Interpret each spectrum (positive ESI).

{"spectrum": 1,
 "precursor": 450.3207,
 "peak_list": [[133.100, 11, "C10H13+"], [147.115, 15, "C11H15+"], [149.131, 13, "C11H17+"], [158.080, 20, "C7H12NO3+ from *C(C)CCC(=O)NCC(=O)O"], [161.131, 17, "C12H17+"], [175.146, 19, "C13H19+"], [177.126, 15, "C12H17O+"], [201.162, 33, "C15H21+"], [215.178, 26, "C16H23+"], [321.257, 31, "C24H33+"], [339.267, 61, "C24H35O+"], [340.270, 15], [414.299, 100, "C26H40NO3+ loss of 2 H2O"], [415.302, 30]]}
Assignment: [M+H]+ of C26H43NO5, probably Glycoursodeoxycholic acid, CC(CCC(=O)NCC(=O)O)C1CCC2C3C(O)CC4CC(O)CCC4(C)C3CCC12C. Class: Steroids and steroid derivatives. Retention 316 s.
Possible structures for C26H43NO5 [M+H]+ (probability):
  Glycoursodeoxycholic acid, CC(CCC(=O)NCC(=O)O)C1CCC2C3C(O)CC4CC(O)CCC4(C)C3CCC12C, p=84%
  glycodeoxycholic acid, CC(CCC(=O)NCC(=O)O)C1CCC2C3CCC4CC(O)CCC4(C)C3CC(O)C12C, p=3%
  none of these, p=13%

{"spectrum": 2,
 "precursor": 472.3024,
 "peak_list": [[158.079, 2], [201.161, 2], [215.176, 2], [321.259, 2, "C17H37O5+"], [339.269, 3, "C24H35O+"], [414.298, 6], [415.298, 3], [431.282, 2], [444.277, 2], [452.249, 5], [454.291, 7, "C26H41NNaO4+ loss of H2O"], [462.288, 2], [470.259, 9], [472.303, 100, "C26H43NNaO5+ (precursor)"]]}
Assignment: Ion formula C26H43NNaO5+; adduct and structure open. Class: Steroids and steroid derivatives. Retention 317 s.

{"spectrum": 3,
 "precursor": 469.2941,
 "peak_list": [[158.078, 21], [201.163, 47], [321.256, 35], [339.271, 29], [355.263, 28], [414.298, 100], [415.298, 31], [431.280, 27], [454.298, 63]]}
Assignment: Ion formula probably C29H41O5+. A better scan would help confirm this. Some main peaks are unassigned, so the spectrum may be mixed. Retention 320 s.

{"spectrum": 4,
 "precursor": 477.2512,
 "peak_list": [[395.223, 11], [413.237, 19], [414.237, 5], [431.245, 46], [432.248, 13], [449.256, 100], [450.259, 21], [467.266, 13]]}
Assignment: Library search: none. No formula scored well. Neutral losses: CO to 449.256, CH2O2 to 431.245, CH2O2 + H2O to 413.237. Retention 356 s.

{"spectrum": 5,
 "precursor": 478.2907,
 "peak_list": [[306.278, 100, "C20H36NO+"], [307.281, 34], [431.251, 5, "C22H40O6P+ loss of CH5NO"], [449.255, 11]]}
Assignment: Tentatively GP-NAE 18:2, CCCCCC=CCC=CCCCCCCCC(=O)NCCOP(=O)(O)OCC(O)CO or a related isomer (C23H44NO7P, [M+H]+). Retention 365 s.
Possible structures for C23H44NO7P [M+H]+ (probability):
  GP-NAE 18:2, CCCCCC=CCC=CCCCCCCCC(=O)NCCOP(=O)(O)OCC(O)CO, p=63%
  none of these, p=37%

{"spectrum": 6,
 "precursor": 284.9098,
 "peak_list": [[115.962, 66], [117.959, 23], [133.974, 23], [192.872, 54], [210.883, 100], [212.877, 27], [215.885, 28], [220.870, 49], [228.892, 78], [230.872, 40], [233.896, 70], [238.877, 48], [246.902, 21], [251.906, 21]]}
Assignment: Reads as inorganic or metal-containing ion. Retention 651 s.

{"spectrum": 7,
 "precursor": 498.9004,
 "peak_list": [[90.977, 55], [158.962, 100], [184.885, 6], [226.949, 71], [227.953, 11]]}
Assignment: Reads as salt cluster ion (C7H3O10F6Na6+). Retention 730 s.

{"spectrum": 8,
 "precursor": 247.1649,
 "peak_list": [[124.086, 100, "C6H10N3+"], [125.087, 8], [148.087, 36, "C8H10N3+ loss of C4H9N3"], [149.092, 5], [165.112, 14, "C8H13N4+ loss of C4H6N2"]]}
Assignment: Ion formula probably C12H19N6+. Retention 730 s.

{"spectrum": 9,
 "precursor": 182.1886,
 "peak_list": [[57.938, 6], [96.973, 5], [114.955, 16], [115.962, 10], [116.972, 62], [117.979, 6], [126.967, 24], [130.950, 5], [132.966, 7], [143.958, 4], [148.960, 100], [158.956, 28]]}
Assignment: Reads as inorganic or metal-containing ion. Retention 732 s.

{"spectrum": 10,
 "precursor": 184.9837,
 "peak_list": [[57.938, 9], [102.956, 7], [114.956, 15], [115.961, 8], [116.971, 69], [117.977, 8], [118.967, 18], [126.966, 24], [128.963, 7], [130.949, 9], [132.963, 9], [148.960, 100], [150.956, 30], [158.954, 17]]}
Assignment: Reads as inorganic or metal-containing ion. Retention 733 s.

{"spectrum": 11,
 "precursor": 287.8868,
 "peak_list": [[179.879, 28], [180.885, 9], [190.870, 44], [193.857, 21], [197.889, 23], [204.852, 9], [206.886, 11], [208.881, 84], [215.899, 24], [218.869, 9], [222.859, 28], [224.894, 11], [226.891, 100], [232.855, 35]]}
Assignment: Reads as inorganic or metal-containing ion. Retention 742 s.

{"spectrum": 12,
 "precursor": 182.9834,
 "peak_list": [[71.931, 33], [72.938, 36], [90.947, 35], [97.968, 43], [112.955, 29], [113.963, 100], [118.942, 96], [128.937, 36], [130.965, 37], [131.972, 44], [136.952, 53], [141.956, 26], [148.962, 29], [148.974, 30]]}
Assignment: Reads as inorganic or metal-containing ion. Retention 745 s.

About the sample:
Species: Homo sapiens
MS platform: impact
Study design: Fecal samples from patients with Crohn's disease or ulcerative colitis who underwent surgery (ileocolonic resection or colectomy) were profiled by untargeted LC-MS/MS. The design allows comparison of the two inflammatory bowel disease groups.
Treatment: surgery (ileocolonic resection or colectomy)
Material: feces
Clinical group: ulcerative colitis
Title: SEED Grants - IBD Fecal
